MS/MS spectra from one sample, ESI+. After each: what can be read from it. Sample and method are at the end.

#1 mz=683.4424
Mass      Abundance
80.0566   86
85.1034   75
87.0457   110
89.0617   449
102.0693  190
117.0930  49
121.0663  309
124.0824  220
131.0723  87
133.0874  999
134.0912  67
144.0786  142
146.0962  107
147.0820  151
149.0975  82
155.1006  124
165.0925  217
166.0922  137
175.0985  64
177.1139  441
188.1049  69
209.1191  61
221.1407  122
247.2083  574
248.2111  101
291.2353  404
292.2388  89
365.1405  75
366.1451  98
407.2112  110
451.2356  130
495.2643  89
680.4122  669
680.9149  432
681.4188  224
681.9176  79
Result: Tentative composition C35H64NaO11+. This scan alone may not settle the call. Observed at 417 s.
Chance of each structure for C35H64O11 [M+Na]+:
- CCCCCCCCCc1ccc(OCCOCCOCCOCCOCCOCCOCCOCCOCCOCCO)cc1, p=0.36
- something else, p=0.64

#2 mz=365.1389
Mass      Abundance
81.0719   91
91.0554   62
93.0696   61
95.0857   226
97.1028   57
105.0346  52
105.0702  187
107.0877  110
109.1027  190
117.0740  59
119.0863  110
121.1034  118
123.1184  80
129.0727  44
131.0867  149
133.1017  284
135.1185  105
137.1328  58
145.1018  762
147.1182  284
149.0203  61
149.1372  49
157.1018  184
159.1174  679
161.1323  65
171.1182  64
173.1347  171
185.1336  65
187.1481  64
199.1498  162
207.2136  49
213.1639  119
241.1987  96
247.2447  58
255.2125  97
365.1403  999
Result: Fragment formulas: 159.1174 C12H15+, 145.1018 C11H13+, 133.1017 C10H13+. Tentative composition C22H21O5+. Observed at 525 s.

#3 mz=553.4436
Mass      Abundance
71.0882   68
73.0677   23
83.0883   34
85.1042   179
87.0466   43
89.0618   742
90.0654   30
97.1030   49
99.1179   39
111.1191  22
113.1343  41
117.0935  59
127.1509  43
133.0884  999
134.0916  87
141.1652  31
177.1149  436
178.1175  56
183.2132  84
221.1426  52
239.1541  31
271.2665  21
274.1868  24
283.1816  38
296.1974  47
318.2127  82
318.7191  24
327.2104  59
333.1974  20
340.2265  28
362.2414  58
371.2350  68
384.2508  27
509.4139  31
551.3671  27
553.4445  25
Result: Tentative composition C28H61N2O8+. Another ion of the same compound would help confirm this. Observed at 445 s.

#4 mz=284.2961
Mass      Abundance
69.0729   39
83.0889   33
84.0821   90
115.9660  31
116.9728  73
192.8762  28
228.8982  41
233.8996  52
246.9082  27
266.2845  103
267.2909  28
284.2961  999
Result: Fragment formulas: 266.2845 C18H36N+, 84.0821 C5H10N+. Ion C18H38NO+, likely [M+H]+ of C18H37NO; structure open. Observed at 555 s.

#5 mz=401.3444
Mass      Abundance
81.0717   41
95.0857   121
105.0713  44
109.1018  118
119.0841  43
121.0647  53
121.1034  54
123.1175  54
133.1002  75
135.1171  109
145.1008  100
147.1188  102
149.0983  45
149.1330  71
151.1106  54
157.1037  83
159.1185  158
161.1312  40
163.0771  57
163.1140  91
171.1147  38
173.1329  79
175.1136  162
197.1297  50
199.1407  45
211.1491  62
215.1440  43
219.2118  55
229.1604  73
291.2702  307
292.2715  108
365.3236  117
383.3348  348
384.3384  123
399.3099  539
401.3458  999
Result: Ion C27H45O2+, likely [M+H]+ of C27H44O2; structure open. Class: Steroids and steroid derivatives. This scan alone may not settle the call. Observed at 535 s.
Chance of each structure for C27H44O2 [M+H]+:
- 7-Oxocholesterol, CC(C)CCCC(C)C1CCC2C3C(=O)C=C4CC(O)CCC4(C)C3CCC12C, p=0.30
- CC(C)CCCC(C)C1CCC2C3CC=C4CC(=O)C(O)CC4(C)C3CCC12C, p=0.12
- alfacalcidol, C=C1C(=CC=C2CCCC3(C)C2CCC3C(C)CCCC(C)C)CC(O)CC1O, p=0.05
- CC(C)CCCC(C)C1CCC2C3CC(=O)C4=CC(O)CCC4(C)C3CCC12C (in silico), p=0.03
- something else, p=0.50

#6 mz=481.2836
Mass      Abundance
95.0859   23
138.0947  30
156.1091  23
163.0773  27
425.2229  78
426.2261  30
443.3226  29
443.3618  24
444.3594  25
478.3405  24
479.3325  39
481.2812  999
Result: Tentative composition C32H37N2O2+. This scan alone may not settle the call. Observed at 495 s.

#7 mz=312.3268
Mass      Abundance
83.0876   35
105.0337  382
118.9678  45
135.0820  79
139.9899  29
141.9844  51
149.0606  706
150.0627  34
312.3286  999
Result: Tentative composition C20H42NO+. This scan alone may not settle the call. Observed at 547 s.

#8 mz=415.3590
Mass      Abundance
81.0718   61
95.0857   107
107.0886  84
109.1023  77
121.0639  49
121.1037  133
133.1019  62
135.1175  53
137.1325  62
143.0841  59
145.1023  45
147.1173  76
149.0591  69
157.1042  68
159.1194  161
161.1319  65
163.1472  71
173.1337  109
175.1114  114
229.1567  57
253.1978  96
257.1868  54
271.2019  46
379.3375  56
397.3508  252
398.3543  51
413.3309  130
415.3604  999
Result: Tentative composition C28H47O2+. This scan alone may not settle the call. Observed at 548 s.
Chance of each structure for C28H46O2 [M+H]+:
- CC(C)C(C)CCC(C)C1CCC2C3C(C=O)=C4CC(O)CCC4(C)C3CCC12C, p=0.19
- C=C1C(=CC=C2CCCC3(C)C2CCC3C(C)CCC(C)C(C)C)CC(O)CC1O, p=0.18
- CCC(CCCC1CCC2C3C(=O)C=C4CC(O)CCC4(C)C3CCC12C)C(C)C, p=0.05
- CC(CCCC(C)(C)C)C1CCC2C3C(=O)C=C4CC(O)CCC4(C)C3CCC12C, p=0.04
- 7-Ketocampesterol, CC(C)C(C)CCC(C)C1CCC2C3C(=O)C=C4CC(O)CCC4(C)C3CCC12C, p=0.03
- something else, p=0.51

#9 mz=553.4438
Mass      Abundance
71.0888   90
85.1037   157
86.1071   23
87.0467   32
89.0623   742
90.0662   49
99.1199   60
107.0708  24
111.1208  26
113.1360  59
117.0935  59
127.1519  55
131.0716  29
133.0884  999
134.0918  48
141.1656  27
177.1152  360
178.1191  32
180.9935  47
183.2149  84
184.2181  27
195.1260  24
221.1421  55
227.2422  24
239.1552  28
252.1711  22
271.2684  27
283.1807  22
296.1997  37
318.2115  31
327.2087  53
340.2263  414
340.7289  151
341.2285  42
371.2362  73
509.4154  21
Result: Tentative composition C28H61N2O8+. Another ion of the same compound would help confirm this. Much of the strong signal is not assigned to this ion. Observed at 449 s.

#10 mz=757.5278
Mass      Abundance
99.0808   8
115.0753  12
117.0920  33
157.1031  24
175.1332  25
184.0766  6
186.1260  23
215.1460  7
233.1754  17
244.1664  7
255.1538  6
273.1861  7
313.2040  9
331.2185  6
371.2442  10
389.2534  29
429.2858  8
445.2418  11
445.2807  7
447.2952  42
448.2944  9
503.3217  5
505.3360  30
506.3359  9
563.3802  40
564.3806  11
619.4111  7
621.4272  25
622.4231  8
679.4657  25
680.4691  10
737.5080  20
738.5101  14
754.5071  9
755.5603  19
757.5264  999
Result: Tentative composition C42H75N2NaO6P+. Another ion of the same compound would help confirm this. Observed at 563 s.

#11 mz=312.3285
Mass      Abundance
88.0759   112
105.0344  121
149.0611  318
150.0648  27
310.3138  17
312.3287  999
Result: Ion formula C20H42NO+; adduct and structure open. This scan alone may not settle the call. Observed at 532 s.

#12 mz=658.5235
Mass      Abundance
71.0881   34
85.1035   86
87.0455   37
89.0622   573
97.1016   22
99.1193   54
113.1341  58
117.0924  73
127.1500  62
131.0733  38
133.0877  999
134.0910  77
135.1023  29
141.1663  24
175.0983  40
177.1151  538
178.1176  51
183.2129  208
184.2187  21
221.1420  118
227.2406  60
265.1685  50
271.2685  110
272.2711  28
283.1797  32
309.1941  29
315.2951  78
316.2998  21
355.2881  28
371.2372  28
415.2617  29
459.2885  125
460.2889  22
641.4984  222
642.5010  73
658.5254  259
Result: Tentative composition C37H72NO8+. The call may need more than this one scan. Observed at 454 s.

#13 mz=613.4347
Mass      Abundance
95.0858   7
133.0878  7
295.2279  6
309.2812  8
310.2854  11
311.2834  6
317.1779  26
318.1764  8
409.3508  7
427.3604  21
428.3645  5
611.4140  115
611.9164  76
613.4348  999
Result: Tentative composition C32H62NaO9+. Another ion of the same compound would help confirm this. Observed at 511 s.

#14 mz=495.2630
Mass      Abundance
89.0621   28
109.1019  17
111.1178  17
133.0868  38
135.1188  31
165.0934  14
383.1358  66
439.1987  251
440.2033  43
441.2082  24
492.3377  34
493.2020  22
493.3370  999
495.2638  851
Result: Tentative composition C30H40O4P+. This scan alone may not settle the call. Observed at 483 s.

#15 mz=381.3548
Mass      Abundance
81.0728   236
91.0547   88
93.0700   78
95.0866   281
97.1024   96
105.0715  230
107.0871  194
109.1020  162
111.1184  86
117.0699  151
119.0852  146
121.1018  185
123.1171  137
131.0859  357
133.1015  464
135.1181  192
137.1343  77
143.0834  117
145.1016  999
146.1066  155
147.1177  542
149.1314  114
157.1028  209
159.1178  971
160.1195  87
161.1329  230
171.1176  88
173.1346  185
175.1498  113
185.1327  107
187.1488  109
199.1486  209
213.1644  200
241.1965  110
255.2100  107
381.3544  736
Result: Ion C28H45+, likely [M+H-2H2O]+ of C28H48O2; structure open. Observed at 538 s.

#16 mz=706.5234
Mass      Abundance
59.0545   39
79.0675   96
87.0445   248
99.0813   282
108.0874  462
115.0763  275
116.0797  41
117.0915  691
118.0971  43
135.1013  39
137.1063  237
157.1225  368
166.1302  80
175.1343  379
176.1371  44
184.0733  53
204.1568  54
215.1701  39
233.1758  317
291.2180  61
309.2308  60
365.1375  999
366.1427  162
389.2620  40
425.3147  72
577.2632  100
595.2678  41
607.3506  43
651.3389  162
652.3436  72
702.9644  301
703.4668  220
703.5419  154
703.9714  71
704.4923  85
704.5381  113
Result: Tentative composition C41H73NO6P+. Another ion of the same compound would help confirm this. Observed at 551 s.

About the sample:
Species: Homo sapiens
Mass spectrometer: maXis
Preparation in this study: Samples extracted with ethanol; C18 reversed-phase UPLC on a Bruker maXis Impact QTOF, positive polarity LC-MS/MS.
Material: oral cavity swab
Clinical group: healthy late preterm infant
Method: C18 RP-UPLC maXis Impact positive mode
Tags: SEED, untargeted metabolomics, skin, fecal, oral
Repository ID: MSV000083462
